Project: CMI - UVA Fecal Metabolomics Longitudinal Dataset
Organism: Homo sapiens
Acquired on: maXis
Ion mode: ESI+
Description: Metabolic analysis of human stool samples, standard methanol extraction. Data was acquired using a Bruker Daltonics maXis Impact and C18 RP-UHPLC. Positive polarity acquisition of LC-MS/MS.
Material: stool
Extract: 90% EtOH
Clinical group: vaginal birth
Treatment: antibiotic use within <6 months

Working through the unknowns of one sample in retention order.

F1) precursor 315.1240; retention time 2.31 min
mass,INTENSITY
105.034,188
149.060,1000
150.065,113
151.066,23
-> Assigned ions: 149.060 C9H9O2+, 105.034 C7H5O+. Likely Diethylene glycol dibenzoate, O=C(OCCOCCOC(=O)c1ccccc1)c1ccccc1 (C18H18O5, [M+H]+).
Ranked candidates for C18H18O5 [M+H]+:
- Diethylene glycol dibenzoate, O=C(OCCOCCOC(=O)c1ccccc1)c1ccccc1, p=0.84
- other, p=0.16

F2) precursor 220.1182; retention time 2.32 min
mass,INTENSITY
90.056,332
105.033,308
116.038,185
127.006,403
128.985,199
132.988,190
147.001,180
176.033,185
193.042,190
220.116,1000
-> No annotation.

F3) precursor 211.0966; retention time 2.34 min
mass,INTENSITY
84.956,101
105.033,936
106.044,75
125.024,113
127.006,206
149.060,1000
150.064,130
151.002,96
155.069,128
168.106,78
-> Likely 2-(2-Hydroxyethoxy)ethyl benzoate, O=C(OCCOCCO)c1ccccc1 (C11H14O4, [M+H]+). Class: Benzene and substituted derivatives. This scan alone may not settle the call.
Ranked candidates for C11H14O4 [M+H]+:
- 2-(2-Hydroxyethoxy)ethyl benzoate, O=C(OCCOCCO)c1ccccc1, p=0.77
- other, p=0.23

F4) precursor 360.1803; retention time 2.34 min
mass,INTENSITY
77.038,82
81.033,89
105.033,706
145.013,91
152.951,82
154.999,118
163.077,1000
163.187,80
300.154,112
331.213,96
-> Peaks explained: 145.013 C5H5O5+, 105.033 C7H5O+, 81.033 C5H5O+, 77.038 C6H5+. Ion formula C20H26NO5+; adduct and structure open.

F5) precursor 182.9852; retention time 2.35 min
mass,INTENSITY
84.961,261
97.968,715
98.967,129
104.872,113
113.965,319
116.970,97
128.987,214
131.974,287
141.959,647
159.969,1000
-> Reads as inorganic or metal-containing ion.

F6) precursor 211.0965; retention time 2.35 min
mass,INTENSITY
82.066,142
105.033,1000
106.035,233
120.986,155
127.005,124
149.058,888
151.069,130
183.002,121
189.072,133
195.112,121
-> C11H15O4+; most likely C11H14O4 as [M+H]+. No structure assigned. Some main peaks are unassigned, so the spectrum may be mixed.

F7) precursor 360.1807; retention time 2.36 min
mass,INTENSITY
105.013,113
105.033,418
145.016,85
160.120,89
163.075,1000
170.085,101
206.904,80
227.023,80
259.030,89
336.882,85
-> Fragments: 163.075 C10H11O2+, 105.033 C7H5O+. Best ion formula, uncertain: C20H26NO5+.

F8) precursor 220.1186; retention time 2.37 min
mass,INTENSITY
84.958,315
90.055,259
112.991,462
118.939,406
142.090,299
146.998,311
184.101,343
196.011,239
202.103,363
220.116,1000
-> By mass alone: 90.055 C3H8NO2+.

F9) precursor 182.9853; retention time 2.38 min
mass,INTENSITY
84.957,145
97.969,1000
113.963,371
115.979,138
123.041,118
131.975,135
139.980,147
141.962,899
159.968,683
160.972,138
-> Reads as inorganic or metal-containing ion.

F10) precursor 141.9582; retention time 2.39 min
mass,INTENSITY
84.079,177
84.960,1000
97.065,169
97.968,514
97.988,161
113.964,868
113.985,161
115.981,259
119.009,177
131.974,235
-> Reads as inorganic or metal-containing ion.

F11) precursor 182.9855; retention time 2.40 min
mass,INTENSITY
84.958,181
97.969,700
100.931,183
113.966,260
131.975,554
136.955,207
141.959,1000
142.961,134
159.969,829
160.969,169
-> Reads as inorganic or metal-containing ion.

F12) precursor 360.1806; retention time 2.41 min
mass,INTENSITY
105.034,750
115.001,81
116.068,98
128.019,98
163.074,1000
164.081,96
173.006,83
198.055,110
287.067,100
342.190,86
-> Ion formula C20H26NO5+; adduct and structure open.

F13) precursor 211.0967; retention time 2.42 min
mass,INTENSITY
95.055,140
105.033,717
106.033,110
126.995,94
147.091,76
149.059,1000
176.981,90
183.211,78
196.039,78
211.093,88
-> Likely 2-(2-Hydroxyethoxy)ethyl benzoate, O=C(OCCOCCO)c1ccccc1 (C11H14O4, [M+H]+). Class: Benzene and substituted derivatives. This scan alone may not settle the call.
Ranked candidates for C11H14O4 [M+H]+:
- 2-(2-Hydroxyethoxy)ethyl benzoate, O=C(OCCOCCO)c1ccccc1, p=0.77
- other, p=0.23

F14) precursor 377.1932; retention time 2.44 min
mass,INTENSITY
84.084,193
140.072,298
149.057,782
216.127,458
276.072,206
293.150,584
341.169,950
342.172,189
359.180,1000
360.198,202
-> Best ion formula, uncertain: C16H29N2O8+. This scan alone may not settle the call.

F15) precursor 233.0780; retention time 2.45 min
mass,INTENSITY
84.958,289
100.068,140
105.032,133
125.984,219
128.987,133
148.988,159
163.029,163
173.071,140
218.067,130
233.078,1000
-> No confident match or formula.

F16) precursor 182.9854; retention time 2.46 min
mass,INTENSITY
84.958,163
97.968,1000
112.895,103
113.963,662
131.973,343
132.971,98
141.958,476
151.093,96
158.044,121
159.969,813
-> Reads as inorganic or metal-containing ion.

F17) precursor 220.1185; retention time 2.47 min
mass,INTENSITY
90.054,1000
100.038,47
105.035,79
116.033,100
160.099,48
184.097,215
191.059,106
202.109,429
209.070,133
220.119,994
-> Precursor loses H2O to 202.109, 2 H2O to 184.097. Tentatively pantothenic acid, CC(C)(CO)C(O)C(=O)NCCC(=O)O (C9H17NO5, [M+H]+). This scan alone may not settle the call.
Ranked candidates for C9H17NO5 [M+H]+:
- pantothenic acid, CC(C)(CO)C(O)C(=O)NCCC(=O)O, p=0.54
- other, p=0.46

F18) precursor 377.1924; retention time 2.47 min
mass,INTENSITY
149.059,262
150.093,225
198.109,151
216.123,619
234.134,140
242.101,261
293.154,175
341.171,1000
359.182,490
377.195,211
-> Precursor loses H2O to 359.182, 2 H2O to 341.171. C16H29N2O8+; most likely C16H28N2O8 as [M+H]+. No structure assigned. This scan alone may not settle the call.

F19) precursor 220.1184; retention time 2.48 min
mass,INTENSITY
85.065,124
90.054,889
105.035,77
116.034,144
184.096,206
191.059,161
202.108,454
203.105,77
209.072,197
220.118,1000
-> Precursor loses H2O to 202.108, 2 H2O to 184.096. Peaks explained: 202.108 C9H16NO4+, 184.096 C9H14NO3+, 116.034 C4H6NO3+, 90.054 C3H8NO2+, 85.065 C5H9O+. Tentatively pantothenic acid, CC(C)(CO)C(O)C(=O)NCCC(=O)O (C9H17NO5, [M+H]+).
Ranked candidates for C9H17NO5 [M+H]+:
- pantothenic acid, CC(C)(CO)C(O)C(=O)NCCC(=O)O, p=0.58
- other, p=0.42

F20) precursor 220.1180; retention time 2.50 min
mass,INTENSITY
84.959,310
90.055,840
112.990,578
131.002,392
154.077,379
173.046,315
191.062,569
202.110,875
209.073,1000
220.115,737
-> By mass alone: 90.055 C3H8NO2+.

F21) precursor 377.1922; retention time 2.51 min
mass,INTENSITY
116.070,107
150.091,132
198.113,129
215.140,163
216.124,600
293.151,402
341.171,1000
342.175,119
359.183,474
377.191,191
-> Precursor loses 2 H2O to 341.171, C6H10O5 to 215.140. Main product ions: 341.171 C16H25N2O6+, 216.124 C10H18NO4+, 215.140 C10H19N2O3+, 150.091 C9H12NO+. C16H29N2O8+; most likely C16H28N2O8 as [M+H]+. No structure assigned. Class: Carboxylic acids and derivatives.
Ranked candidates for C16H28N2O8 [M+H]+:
- CC(C)C(NCC(=O)C(O)C(O)C(O)CO)C(=O)N1CCCC1C(=O)O (in silico), p=0.09
- CC(C)C(NCC1(O)OC(CO)C(O)C1O)C(=O)N1CCCC1C(=O)O (in silico), p=0.05
- other, p=0.86

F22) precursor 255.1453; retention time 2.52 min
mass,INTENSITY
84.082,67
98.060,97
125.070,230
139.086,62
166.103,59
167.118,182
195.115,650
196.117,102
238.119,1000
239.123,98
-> Precursor loses NH3 to 238.119. By mass alone: 167.118 C9H15N2O+, 139.086 C7H11N2O+, 98.060 C5H8NO+.

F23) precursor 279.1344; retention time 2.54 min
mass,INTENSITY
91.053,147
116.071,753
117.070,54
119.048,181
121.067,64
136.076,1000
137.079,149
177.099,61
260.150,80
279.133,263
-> Peaks explained: 136.076 C8H10NO+, 116.071 C5H10NO2+. Likely tyrosyl-proline, NC(Cc1ccc(O)cc1)C(=O)N1CCCC1C(=O)O or a close isomer (C14H18N2O4, [M+H]+). Class: Carboxylic acids and derivatives.
Ranked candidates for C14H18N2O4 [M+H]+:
- tyrosyl-proline, NC(Cc1ccc(O)cc1)C(=O)N1CCCC1C(=O)O, p=0.88
- other, p=0.12

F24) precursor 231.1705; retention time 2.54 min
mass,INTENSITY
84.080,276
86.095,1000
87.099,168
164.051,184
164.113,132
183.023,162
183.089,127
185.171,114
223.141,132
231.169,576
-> C11H23N2O3+; most likely C11H22N2O3 as [M+H]+. No structure assigned.

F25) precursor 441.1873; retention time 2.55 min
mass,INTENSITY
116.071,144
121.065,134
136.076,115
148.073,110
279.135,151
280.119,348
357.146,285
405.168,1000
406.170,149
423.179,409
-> Precursor loses C6H10O5 to 279.135. Fragment formulas: 136.076 C8H10NO+, 121.065 C8H9O+, 116.071 C5H10NO2+. C20H29N2O9+; most likely C20H28N2O9 as [M+H]+. No structure assigned.

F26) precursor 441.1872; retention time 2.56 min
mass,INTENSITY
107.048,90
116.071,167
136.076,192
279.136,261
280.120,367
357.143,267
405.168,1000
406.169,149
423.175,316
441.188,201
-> Precursor loses H2O to 423.175. Fragment formulas: 423.175 C20H27N2O8+, 136.076 C8H10NO+, 116.071 C5H10NO2+. C20H29N2O9+; most likely C20H28N2O9 as [M+H]+. No structure assigned.

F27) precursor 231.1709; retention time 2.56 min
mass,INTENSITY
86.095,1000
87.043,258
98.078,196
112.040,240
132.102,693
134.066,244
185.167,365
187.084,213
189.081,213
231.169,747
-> Ion formula C11H23N2O3+; adduct and structure open. This scan alone may not settle the call.

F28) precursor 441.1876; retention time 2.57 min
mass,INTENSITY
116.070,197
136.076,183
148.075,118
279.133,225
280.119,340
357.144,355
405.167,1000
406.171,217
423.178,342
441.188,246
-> Precursor loses H2O to 423.178, 2 H2O to 405.167. Main product ions: 357.144 C19H21N2O5+, 136.076 C8H10NO+, 116.070 C5H10NO2+. C20H29N2O9+; most likely C20H28N2O9 as [M+H]+. No structure assigned.

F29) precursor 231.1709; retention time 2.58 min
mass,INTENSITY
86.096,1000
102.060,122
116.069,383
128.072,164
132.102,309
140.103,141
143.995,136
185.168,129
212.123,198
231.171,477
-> Ion formula C11H23N2O3+; adduct and structure open. This scan alone may not settle the call.

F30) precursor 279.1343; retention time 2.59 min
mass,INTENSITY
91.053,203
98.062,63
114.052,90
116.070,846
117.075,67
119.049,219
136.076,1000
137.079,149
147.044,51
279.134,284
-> Fragments: 136.076 C8H10NO+, 119.049 C8H7O+, 116.070 C5H10NO2+, 91.053 C7H7+. Likely tyrosyl-proline, NC(Cc1ccc(O)cc1)C(=O)N1CCCC1C(=O)O or a close isomer (C14H18N2O4, [M+H]+). Class: Carboxylic acids and derivatives.
Ranked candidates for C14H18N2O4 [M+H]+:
- tyrosyl-proline, NC(Cc1ccc(O)cc1)C(=O)N1CCCC1C(=O)O, p=0.75
- other, p=0.25

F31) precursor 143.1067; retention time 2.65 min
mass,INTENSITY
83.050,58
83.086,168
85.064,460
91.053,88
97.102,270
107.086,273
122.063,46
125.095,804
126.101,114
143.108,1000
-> Precursor loses H2O to 125.095, 2 H2O to 107.086, CH2O2 to 97.102, C2H4O2 to 83.086. C8H15O2+; most likely C8H14O2 as [M+H]+. No structure assigned. This scan alone may not settle the call.

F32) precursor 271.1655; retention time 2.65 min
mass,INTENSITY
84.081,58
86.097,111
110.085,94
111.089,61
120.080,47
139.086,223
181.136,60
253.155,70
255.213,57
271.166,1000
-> Precursor loses H2O to 253.155. By mass alone: 139.086 C7H11N2O+, 84.081 C5H10N+. Often a marker: 84.081 (lysine or pipecolate immonium); isomers are possible.

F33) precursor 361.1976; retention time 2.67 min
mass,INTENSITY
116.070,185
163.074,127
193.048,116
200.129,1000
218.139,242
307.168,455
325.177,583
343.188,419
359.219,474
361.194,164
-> Precursor loses H2O to 343.188, 2 H2O to 325.177. Assigned ions: 218.139 C10H20NO4+, 200.129 C10H18NO3+, 116.070 C5H10NO2+. C16H29N2O7+; most likely C16H28N2O7 as [M+H]+. No structure assigned.

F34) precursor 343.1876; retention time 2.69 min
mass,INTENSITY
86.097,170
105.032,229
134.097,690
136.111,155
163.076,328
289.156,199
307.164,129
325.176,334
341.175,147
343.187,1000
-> Precursor loses H2O to 325.176, 3 H2O to 289.156. C16H27N2O6+; most likely C16H26N2O6 as [M+H]+. No structure assigned. This scan alone may not settle the call.
